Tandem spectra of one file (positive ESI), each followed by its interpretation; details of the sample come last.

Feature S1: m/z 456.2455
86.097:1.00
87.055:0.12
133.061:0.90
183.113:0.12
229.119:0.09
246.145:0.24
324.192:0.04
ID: Ion C20H34N5O7+, likely [M+H]+ of C20H33N5O7; structure open. Likely class: Polypeptides. RT 2.5 min.
Candidates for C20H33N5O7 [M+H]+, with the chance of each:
  CC(C)CC(NC(=O)C(NC(=O)C1CCC(=O)N1)C(C)C)C(=O)NC(CC(N)=O)C(=O)O (in silico), p=0.13
  CCC(C)C(NC(=O)C(NC(=O)C1CCC(=O)N1)C(C)C)C(=O)NC(CC(N)=O)C(=O)O (in silico), p=0.04
  none of these, p=0.83
Assigned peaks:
  324.192: C16H26N3O4+ (C4H8N2O3 lost)
  246.145: C10H20N3O4+
  229.119: C10H17N2O4+
  183.113: C9H15N2O2+
  133.061: C4H9N2O3+
  87.055: C3H7N2O+
  86.097: C5H12N+

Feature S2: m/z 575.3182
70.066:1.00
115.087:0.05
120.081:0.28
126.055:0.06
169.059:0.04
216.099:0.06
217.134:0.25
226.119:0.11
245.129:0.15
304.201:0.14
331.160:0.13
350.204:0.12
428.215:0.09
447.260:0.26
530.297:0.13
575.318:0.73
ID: Ion formula probably C26H44N6NaO7+. A better scan would help confirm this. RT 2.6 min.
Candidates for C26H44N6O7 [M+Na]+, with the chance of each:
  CC(C)CC(N)C(=O)N1CCCC1C(=O)NC(C(=O)N1CCCC1C(=O)NC(CCC(N)=O)C(=O)O)C(C)C, p=0.19
  CCC(C)C(N)C(=O)N1CCCC1C(=O)NC(C(=O)N1CCCC1C(=O)NC(CCC(N)=O)C(=O)O)C(C)C (in silico), p=0.03
  none of these, p=0.78
Assigned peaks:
  575.318: precursor
  530.297: C25H41N5NaO6+ (CH3NO lost)
  245.129: C14H17N2O2+
  226.119: C10H16N3O3+
  217.134: C13H17N2O+
  216.099: C8H14N3O4+
  169.059: C5H10N2NaO3+
  126.055: C6H8NO2+
  120.081: C8H10N+
  115.087: C5H11N2O+
  70.066: C4H8N+

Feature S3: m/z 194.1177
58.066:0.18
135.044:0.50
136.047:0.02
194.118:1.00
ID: Ion C11H16NO2+, likely [M]+ of C11H16NO2; structure open. RT 2.6 min.
Candidates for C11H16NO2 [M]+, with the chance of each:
  (4-carboxyphenyl)methyl-trimethylazanium, C[N+](C)(C)Cc1ccc(C(=O)O)cc1, p=0.55
  (3-carboxyphenyl)methyl-trimethylazanium, C[N+](C)(C)Cc1cccc(C(=O)O)c1, p=0.06
  none of these, p=0.39
Assigned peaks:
  194.118: precursor
  135.044: C8H7O2+ (C3H9N lost)
  58.066: C3H8N+ (C8H8O2 lost)

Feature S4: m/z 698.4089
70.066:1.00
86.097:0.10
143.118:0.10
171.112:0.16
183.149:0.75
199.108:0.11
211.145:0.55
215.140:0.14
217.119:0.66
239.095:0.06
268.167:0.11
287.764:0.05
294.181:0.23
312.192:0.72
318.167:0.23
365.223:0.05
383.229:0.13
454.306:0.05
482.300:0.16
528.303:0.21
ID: Ion C32H56N7O10+, likely [M+H]+ of C32H55N7O10; structure open. RT 2.6 min.
Assigned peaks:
  528.303: C24H42N5O8+ (C8H14N2O2 lost)
  454.306: C27H40N3O3+
  365.223: C23H29N2O2+
  294.181: C15H24N3O3+
  215.140: C10H19N2O3+
  211.145: C11H19N2O2+
  199.108: C9H15N2O3+
  183.149: C10H19N2O+
  171.112: C8H15N2O2+
  143.118: C7H15N2O+
  86.097: C5H12N+
  70.066: C4H8N+

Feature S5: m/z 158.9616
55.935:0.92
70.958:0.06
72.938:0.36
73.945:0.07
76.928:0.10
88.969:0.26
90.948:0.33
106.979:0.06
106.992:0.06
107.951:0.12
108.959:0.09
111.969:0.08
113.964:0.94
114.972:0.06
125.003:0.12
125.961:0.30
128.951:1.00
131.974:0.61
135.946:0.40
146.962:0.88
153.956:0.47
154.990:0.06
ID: Likely inorganic or metal-containing ion. RT 2.6 min.

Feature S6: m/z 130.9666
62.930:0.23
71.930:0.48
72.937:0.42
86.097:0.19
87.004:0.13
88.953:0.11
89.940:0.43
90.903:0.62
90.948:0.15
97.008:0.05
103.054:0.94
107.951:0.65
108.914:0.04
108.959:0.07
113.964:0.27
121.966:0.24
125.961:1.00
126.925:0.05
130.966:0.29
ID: Likely inorganic or metal-containing ion. RT 2.7 min.

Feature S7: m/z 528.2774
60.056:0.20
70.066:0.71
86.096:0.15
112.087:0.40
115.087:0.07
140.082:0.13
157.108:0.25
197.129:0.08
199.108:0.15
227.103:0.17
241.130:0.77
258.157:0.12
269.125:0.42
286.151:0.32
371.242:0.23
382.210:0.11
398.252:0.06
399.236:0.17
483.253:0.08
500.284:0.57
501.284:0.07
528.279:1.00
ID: Ion formula probably C22H38N7O8+. RT 2.7 min.
Assigned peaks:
  528.279: precursor
  500.284: C21H38N7O7+ (CO lost)
  399.236: C17H31N6O5+ (C5H7NO3 lost)
  398.252: C17H32N7O4+ (C5H6O4 lost)
  382.210: C17H28N5O5+ (C5H10N2O3 lost)
  269.125: C11H17N4O4+
  258.157: C10H20N5O3+
  241.130: C10H17N4O3+
  199.108: C9H15N2O3+
  197.129: C10H17N2O2+
  157.108: C6H13N4O+
  140.082: C6H10N3O+
  115.087: C5H11N2O+
  112.087: C5H10N3+
  86.096: C5H12N+
  70.066: C4H8N+

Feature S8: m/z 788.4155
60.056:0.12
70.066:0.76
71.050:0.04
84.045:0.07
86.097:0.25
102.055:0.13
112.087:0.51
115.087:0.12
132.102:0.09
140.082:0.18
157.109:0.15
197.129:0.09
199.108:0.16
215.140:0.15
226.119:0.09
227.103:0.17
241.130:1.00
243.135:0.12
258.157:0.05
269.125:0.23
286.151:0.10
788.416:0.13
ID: Ion formula probably C33H58N9O13+. Likely class: Polypeptides. RT 2.7 min.
Assigned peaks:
  788.416: precursor
  258.157: C10H20N5O3+
  241.130: C10H17N4O3+
  227.103: C10H15N2O4+
  226.119: C10H16N3O3+
  215.140: C10H19N2O3+
  199.108: C9H15N2O3+
  197.129: C10H17N2O2+
  157.109: C6H13N4O+
  140.082: C6H10N3O+
  132.102: C6H14NO2+
  115.087: C5H11N2O+
  112.087: C5H10N3+
  102.055: C4H8NO2+
  86.097: C5H12N+
  84.045: C4H6NO+
  71.050: C4H7O+
  70.066: C4H8N+

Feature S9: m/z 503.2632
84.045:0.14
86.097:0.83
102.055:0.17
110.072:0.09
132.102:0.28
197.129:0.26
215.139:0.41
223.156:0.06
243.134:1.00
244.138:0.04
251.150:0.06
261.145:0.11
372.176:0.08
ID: Tentative formulas, best first: C22H40N4O7P+, score 0.18. Low-mass fragments fit 132.102 C6H14NO2+, 110.072 C5H8N3+, 102.055 C4H8NO2+, 86.097 C5H12N+, 84.045 C4H6NO+. RT 2.7 min.

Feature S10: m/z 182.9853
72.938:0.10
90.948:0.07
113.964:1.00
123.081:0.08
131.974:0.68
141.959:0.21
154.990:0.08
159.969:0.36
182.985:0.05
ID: Likely inorganic or metal-containing ion. RT 2.7 min.

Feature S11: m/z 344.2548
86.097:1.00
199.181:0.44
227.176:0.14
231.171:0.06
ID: [M+H]+ of C17H33N3O4; a weak lead is Leu-Ile-Val, CCC(C)C(NC(=O)C(N)CC(C)C)C(=O)NC(C(=O)O)C(C)C or something close to it. RT 2.8 min.
Candidates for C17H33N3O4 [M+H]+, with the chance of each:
  Ile-Ile-Val, CCC(C)C(N)C(=O)NC(C(=O)NC(C(=O)O)C(C)C)C(C)CC, p=0.18
  Leu-Ile-Val, CCC(C)C(NC(=O)C(N)CC(C)C)C(=O)NC(C(=O)O)C(C)C, p=0.07
  Ile-Leu-Val, CCC(C)C(N)C(=O)NC(CC(C)C)C(=O)NC(C(=O)O)C(C)C, p=0.07
  Leu-Leu-Val, CC(C)CC(N)C(=O)NC(CC(C)C)C(=O)NC(C(=O)O)C(C)C, p=0.05
  none of these, p=0.63
Assigned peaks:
  231.171: C11H23N2O3+ (C6H11NO lost)
  227.176: C12H23N2O2+ (C5H11NO2 lost)
  199.181: C11H23N2O+ (C6H11NO3 lost)
  86.097: C5H12N+

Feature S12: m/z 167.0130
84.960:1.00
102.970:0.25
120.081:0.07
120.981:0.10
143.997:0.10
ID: Likely inorganic or metal-containing ion. RT 2.8 min.

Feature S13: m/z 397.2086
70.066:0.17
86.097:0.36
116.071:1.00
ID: Ion C18H29N4O6+, likely [M+H]+ of C18H28N4O6; structure open. Likely class: Polypeptides. RT 2.8 min.
Candidates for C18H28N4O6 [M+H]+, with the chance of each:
  CC(C)CC(NC(=O)CNC(=O)C1CCC(=O)N1)C(=O)N1CCCC1C(=O)O (in silico), p=0.14
  CCC(C)C(NC(=O)CNC(=O)C1CCC(=O)N1)C(=O)N1CCCC1C(=O)O (in silico), p=0.06
  none of these, p=0.80
Assigned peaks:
  116.071: C5H10NO2+
  86.097: C5H12N+
  70.066: C4H8N+

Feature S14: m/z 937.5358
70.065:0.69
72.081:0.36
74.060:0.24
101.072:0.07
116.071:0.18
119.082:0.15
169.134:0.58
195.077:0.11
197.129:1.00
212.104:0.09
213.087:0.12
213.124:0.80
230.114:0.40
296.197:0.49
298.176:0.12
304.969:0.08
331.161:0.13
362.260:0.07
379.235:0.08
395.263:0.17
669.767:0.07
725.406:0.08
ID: Ion formula probably C43H73N10O13+. RT 3.0 min.
Assigned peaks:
  725.406: C29H57N8O13+
  362.260: C24H32N3+
  298.176: C14H24N3O4+
  296.197: C15H26N3O3+
  230.114: C9H16N3O4+
  213.124: C10H17N2O3+
  213.087: C9H13N2O4+
  212.104: C9H14N3O3+
  197.129: C10H17N2O2+
  195.077: C9H11N2O3+
  169.134: C9H17N2O+
  119.082: C4H11N2O2+
  116.071: C5H10NO2+
  101.072: C4H9N2O+
  74.060: C3H8NO+
  72.081: C4H10N+
  70.065: C4H8N+

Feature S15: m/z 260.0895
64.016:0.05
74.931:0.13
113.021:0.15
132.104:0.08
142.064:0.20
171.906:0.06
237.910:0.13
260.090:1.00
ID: Ion formula probably C12H15NNaO4+. RT 3.0 min.
Candidates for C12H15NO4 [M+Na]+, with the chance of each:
  2-(ethoxycarbonylamino)-3-phenylpropanoic acid, CCOC(=O)NC(Cc1ccccc1)C(=O)O, p=0.12
  N-lactoyl-phenylalanine, CC(O)C(=O)NC(Cc1ccccc1)C(=O)O, p=0.04
  none of these, p=0.84
Assigned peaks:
  260.090: precursor
  142.064: C8H9NNa+ (C4H6O4 lost)
  113.021: C3H6NaO3+ (C9H9NO lost)
  64.016: C2H3NNa+ (C10H12O4 lost)

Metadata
MS platform: Q Exactive
Run type: medium control
Dataset: Cheese culture extracts 20190516
